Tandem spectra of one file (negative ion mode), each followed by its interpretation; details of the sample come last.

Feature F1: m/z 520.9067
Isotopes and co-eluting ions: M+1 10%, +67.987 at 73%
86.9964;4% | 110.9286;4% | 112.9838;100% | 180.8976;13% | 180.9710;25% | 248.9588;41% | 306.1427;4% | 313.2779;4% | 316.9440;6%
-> Likely inorganic or metal-containing ion. Observed at 974 s. Collision energy 25.

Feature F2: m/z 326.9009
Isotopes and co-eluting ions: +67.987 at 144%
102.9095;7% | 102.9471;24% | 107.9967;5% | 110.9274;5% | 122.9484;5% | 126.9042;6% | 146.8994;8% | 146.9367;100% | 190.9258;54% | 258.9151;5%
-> Likely inorganic or metal-containing ion. Observed at 974 s. Collision energy 25.

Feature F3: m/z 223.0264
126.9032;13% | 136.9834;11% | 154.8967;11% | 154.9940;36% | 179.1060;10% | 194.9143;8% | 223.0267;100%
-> Likely inorganic or metal-containing ion. A better scan would help confirm this. Observed at 975 s. Collision energy 25.

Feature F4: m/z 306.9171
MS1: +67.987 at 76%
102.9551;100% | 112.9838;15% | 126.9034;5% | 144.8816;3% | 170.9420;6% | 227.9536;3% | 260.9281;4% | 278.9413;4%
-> Likely inorganic or metal-containing ion. Observed at 975 s. Collision energy 25.

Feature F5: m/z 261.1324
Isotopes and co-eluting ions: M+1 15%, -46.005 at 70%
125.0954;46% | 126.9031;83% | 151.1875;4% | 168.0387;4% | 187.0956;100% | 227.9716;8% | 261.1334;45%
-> Ion formula probably C12H21O6-. A better scan would help confirm this. Observed at 976 s. Collision energy 25.
Annotated peaks: 261.1334: C12H21O6- (precursor) | 187.0956: C9H15O4- loss of C3H6O2 | 125.0954: C8H13O-

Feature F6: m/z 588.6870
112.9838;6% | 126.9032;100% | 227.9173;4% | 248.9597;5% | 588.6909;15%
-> Likely inorganic or metal-containing ion. Observed at 978 s. Collision energy 25.

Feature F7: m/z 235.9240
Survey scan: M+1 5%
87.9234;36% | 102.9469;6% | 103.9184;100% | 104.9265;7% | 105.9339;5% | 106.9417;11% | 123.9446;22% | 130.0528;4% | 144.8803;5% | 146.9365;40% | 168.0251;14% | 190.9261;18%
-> Likely inorganic or metal-containing ion. Observed at 979 s. Collision energy 25.

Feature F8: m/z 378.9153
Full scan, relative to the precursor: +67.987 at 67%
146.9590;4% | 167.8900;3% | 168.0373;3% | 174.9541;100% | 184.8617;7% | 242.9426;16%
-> Likely inorganic or metal-containing ion. A better scan would help confirm this. Observed at 979 s. Collision energy 25.

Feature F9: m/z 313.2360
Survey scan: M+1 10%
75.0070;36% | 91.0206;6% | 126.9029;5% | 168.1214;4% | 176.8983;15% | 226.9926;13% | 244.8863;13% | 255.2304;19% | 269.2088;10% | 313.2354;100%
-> Ion formula probably C18H33O4-. Observed at 980 s. Collision energy 25.

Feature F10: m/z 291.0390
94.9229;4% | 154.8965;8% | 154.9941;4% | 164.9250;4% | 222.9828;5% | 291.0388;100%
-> Likely inorganic or metal-containing ion. Observed at 980 s. Collision energy 25.

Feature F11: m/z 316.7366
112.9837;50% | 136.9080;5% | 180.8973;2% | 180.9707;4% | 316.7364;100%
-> Likely inorganic or metal-containing ion. The spectrum may be mixed. Observed at 981 s. Collision energy 25.

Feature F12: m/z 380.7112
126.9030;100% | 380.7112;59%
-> Likely inorganic or metal-containing ion. Observed at 982 s. Collision energy 25.

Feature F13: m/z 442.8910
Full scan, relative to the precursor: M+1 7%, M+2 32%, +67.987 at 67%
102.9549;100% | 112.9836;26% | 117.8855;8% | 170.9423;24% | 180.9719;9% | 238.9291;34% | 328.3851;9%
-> Likely inorganic or metal-containing ion. Observed at 982 s. Collision energy 25.

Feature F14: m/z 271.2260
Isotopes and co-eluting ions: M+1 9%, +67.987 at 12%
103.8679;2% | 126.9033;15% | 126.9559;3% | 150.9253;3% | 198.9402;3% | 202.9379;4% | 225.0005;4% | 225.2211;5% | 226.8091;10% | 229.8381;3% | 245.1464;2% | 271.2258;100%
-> Ion formula probably C16H31O3-. A better scan would help confirm this. Observed at 984 s. Collision energy 25.

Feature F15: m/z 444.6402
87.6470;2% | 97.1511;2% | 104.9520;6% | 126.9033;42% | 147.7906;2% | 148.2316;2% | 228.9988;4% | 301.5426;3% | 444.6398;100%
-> Likely inorganic or metal-containing ion. A better scan would help confirm this. Observed at 985 s. Collision energy 25.

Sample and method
Organism or sample type: Mus musculus
Acquired on: Thermo Q Exactive Plus Orbitrap
Material: liver
Genotype: wild type
Time: 16 weeks
Treatment: normal diet
Method: negative mode, reversed phase C18
Run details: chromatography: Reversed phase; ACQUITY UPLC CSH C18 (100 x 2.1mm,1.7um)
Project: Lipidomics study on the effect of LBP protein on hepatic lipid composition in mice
